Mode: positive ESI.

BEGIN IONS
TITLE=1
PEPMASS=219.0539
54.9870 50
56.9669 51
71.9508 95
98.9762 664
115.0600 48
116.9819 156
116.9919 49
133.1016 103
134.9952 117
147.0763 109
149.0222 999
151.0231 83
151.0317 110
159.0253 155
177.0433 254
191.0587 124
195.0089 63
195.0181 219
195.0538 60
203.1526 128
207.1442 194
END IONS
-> Mass differences fit CO to 191.0587, C2H2O to 177.0433. It comes off at 8 s.

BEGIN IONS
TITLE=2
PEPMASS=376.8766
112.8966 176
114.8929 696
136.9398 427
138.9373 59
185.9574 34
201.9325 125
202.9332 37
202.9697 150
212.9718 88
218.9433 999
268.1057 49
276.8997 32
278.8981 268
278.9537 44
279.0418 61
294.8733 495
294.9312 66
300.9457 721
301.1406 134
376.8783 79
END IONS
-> Likely inorganic or metal-containing ion. It comes off at 23 s.

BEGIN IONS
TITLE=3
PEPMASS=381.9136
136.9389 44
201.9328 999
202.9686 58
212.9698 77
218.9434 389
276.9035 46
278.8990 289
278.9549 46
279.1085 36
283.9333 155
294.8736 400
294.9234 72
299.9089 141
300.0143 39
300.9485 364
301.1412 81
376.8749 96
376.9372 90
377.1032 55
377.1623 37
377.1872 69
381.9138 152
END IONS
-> Likely inorganic or metal-containing ion. It comes off at 24 s.

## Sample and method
Organism: Mus musculus
Run details: time: 1 year old; sex: female; material: retinal tissue; method: QTOF positive mode
Data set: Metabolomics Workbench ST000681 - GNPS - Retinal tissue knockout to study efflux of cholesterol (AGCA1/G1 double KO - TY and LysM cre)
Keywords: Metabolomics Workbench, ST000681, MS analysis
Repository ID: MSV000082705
